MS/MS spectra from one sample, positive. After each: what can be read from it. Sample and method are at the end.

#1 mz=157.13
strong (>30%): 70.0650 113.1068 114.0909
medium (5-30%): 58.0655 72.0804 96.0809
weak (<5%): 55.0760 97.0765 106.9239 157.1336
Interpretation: Formula: undetermined. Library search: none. Eluted at 0.4 min.

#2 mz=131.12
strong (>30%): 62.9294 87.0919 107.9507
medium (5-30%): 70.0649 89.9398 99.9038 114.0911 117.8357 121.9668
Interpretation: Low-mass fragments fit 87.0919 C4H11N2+. Formula: undetermined. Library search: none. Eluted at 0.5 min.

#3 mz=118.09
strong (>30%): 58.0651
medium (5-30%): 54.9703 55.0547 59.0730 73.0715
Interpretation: Formula: undetermined. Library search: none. Eluted at 0.6 min.

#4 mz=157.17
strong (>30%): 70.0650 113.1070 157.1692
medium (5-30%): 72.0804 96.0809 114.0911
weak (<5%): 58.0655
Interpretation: Low-mass fragments fit 113.1070 C6H13N2+, 72.0804 C4H10N+, 70.0650 C4H8N+. Possible markers: 70.0650 (proline immonium). Formula: undetermined. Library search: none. Eluted at 2.5 min.

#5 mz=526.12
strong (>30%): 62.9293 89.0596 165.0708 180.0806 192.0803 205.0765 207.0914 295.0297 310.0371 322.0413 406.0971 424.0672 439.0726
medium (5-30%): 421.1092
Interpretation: Low-mass fragments fit 89.0596 C4H9O2+. Possible markers: 89.0596 (polyethylene glycol unit). Formula: undetermined. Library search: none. Eluted at 3.5 min.

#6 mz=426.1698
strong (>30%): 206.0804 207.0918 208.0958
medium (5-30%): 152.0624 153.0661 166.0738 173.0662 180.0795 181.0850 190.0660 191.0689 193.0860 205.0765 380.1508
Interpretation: Low-mass fragments fit 153.0661 C7H9N2O2+. Formula: undetermined. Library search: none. Eluted at 3.7 min.

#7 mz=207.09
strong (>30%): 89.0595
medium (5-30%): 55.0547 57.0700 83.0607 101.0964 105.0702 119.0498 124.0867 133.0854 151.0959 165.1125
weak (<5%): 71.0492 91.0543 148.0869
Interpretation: Low-mass fragments fit 105.0702 C8H9+, 101.0964 C6H13O+, 89.0595 C4H9O2+, 83.0607 C4H7N2+, 57.0700 C4H9+, 55.0547 C4H7+. Possible markers: 89.0595 (polyethylene glycol unit). Formula: undetermined. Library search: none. Eluted at 3.8 min.

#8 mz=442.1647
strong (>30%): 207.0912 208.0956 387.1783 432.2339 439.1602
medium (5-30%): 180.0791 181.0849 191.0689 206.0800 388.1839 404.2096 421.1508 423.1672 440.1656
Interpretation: Reads as metal adduct ion. Estimated probability 0.52. Eluted at 3.8 min.

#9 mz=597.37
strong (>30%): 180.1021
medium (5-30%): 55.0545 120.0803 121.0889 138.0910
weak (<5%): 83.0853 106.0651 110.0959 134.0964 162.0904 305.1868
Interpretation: Low-mass fragments fit 138.0910 C8H12NO+, 120.0803 C8H10N+, 55.0545 C4H7+. Possible markers: 120.0803 (phenylalanine immonium). Formula: undetermined. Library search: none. Eluted at 4.0 min.

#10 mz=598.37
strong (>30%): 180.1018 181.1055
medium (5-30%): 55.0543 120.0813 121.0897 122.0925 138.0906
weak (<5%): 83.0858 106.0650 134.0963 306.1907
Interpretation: Low-mass fragments fit 120.0813 C8H10N+, 55.0543 C4H7+. Possible markers: 120.0813 (phenylalanine immonium). Formula: undetermined. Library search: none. Eluted at 4.1 min.

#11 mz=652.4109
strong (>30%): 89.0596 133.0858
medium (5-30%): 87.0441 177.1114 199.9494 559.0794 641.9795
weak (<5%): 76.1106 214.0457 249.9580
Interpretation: Low-mass fragments fit 133.0858 C6H13O3+, 89.0596 C4H9O2+, 87.0441 C4H7O2+. Possible markers: 133.0858 (polyethylene glycol unit), 89.0596 (polyethylene glycol unit). Formula: undetermined. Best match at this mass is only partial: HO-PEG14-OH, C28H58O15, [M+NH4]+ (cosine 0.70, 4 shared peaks). Eluted at 4.1 min.

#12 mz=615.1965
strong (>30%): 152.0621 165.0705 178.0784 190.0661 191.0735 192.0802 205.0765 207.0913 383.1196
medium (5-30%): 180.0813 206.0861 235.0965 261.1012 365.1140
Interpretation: Formula: undetermined. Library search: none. Eluted at 4.2 min.

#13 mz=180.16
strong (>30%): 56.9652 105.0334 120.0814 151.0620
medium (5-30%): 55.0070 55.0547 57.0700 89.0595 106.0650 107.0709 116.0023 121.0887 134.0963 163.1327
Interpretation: Low-mass fragments fit 163.1327 C8H19O3+. Formula: undetermined. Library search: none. Eluted at 4.3 min.

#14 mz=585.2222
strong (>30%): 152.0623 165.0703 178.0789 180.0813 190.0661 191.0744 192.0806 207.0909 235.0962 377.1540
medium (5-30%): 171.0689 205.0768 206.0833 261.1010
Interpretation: Low-mass fragments fit 165.0703 C13H9+. Formula: undetermined. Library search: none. Eluted at 4.3 min.

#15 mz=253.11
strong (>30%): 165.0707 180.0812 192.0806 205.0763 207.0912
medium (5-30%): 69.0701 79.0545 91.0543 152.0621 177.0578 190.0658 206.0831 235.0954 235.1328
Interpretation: Low-mass fragments fit 91.0543 C7H7+, 79.0545 C6H7+, 69.0701 C5H9+. Formula: undetermined. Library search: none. Eluted at 4.4 min.

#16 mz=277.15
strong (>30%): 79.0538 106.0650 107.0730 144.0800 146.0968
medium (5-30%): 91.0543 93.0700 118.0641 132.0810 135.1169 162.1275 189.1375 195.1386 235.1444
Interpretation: Low-mass fragments fit 146.0968 C10H12N+, 132.0810 C9H10N+, 106.0650 C7H8N+, 79.0538 C6H7+. Formula: undetermined. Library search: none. Eluted at 4.4 min.

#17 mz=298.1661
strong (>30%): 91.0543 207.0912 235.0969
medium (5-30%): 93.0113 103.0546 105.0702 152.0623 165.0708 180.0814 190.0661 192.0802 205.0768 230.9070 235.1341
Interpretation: Low-mass fragments fit 105.0702 C8H9+, 103.0546 C8H7+, 91.0543 C7H7+. Possible markers: 91.0543 (benzyl or tropylium). Formula: undetermined. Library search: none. Eluted at 4.4 min.

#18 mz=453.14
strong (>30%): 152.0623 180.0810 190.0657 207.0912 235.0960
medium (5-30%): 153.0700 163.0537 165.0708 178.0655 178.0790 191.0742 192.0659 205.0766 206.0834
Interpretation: Low-mass fragments fit 153.0700 C12H9+. Formula: undetermined. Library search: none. Eluted at 4.7 min.

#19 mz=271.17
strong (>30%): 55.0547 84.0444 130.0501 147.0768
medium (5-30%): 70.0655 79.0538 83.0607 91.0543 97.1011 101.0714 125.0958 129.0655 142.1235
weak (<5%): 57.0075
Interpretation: Low-mass fragments fit 125.0958 C8H13O+, 97.1011 C7H13+, 91.0543 C7H7+, 83.0607 C4H7N2+, 79.0538 C6H7+, 70.0655 C4H8N+. Formula: undetermined. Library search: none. Eluted at 4.8 min.

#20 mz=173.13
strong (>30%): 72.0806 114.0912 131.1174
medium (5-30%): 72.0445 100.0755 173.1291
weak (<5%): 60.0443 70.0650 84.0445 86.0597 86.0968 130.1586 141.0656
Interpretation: Low-mass fragments fit 114.0912 C6H12NO+, 100.0755 C5H10NO+, 72.0806 C4H10N+, 72.0445 C3H6NO+. Formula: undetermined. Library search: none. Eluted at 5.3 min.

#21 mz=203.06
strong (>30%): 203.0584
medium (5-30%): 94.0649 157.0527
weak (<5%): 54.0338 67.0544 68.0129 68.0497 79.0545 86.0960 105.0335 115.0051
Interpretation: Low-mass fragments fit 79.0545 C6H7+, 68.0497 C4H6N+, 68.0129 C3H2NO+, 67.0544 C5H7+, 54.0338 C3H4N+. Formula: undetermined. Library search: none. Eluted at 5.9 min.

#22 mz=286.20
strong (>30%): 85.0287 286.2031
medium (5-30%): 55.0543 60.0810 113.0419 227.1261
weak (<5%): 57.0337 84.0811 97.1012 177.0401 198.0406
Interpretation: Low-mass fragments fit 85.0287 C4H5O2+, 60.0810 C3H10N+, 55.0543 C4H7+. Possible markers: 85.0287 (the acylcarnitine marker). Formula: undetermined. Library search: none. Eluted at 6.0 min.

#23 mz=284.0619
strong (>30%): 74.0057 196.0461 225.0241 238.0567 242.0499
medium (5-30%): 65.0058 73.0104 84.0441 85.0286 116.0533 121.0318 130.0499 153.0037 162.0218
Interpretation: Low-mass fragments fit 84.0441 C4H6NO+. Possible markers: 84.0441 (glutamate or glutamine fragment). Formula: undetermined. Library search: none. Eluted at 6.1 min.

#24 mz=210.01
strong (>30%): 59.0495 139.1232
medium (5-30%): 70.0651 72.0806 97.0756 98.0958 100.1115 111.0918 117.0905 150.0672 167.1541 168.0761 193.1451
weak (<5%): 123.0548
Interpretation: Formula: undetermined. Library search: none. Eluted at 6.5 min.

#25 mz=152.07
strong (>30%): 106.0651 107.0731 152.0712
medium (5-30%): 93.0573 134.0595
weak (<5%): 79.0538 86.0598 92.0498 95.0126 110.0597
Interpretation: Low-mass fragments fit 106.0651 C7H8N+, 95.0126 C5H3O2+, 92.0498 C6H6N+, 86.0598 C4H8NO+, 79.0538 C6H7+. Formula: undetermined. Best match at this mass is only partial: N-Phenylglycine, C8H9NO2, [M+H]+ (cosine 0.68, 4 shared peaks). Eluted at 7.2 min.

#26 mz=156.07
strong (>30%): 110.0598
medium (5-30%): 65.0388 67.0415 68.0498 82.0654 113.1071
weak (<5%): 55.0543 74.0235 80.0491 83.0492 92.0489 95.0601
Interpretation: Low-mass fragments fit 82.0654 C5H8N+. Formula: undetermined. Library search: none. Eluted at 7.5 min.

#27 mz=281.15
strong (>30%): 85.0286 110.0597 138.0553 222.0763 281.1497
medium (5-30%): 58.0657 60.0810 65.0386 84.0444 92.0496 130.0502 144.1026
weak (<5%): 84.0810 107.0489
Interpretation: Low-mass fragments fit 138.0553 C7H8NO2+, 130.0502 C5H8NO3+, 110.0597 C6H8NO+, 92.0496 C6H6N+, 85.0286 C4H5O2+, 84.0444 C4H6NO+, 65.0386 C5H5+, 60.0810 C3H10N+. Possible markers: 85.0286 (the acylcarnitine marker). Formula: undetermined. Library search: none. Eluted at 8.2 min.

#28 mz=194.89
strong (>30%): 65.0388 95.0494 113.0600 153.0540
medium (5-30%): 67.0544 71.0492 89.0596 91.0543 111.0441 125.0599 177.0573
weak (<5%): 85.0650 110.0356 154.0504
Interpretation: Formula: undetermined. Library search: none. Eluted at 8.5 min.

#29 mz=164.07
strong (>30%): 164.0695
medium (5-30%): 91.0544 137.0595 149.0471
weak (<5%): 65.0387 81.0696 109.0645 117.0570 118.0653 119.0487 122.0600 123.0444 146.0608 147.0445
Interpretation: Low-mass fragments fit 118.0653 C8H8N+, 109.0645 C7H9O+, 91.0544 C7H7+, 81.0696 C6H9+, 65.0387 C5H5+. Possible markers: 91.0544 (benzyl or tropylium). Formula: undetermined. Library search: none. Eluted at 8.8 min.

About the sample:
Organism: Homo sapiens
Mass spectrometer: Q Exactive
Material: urine
Smoking: NonSmoker
Method: pHILIC, Q Exactive, positive mode MS/MS
Clinical group: resistant hypertension patients
Extract: chloroform/methanol/water (1:3:1)
Data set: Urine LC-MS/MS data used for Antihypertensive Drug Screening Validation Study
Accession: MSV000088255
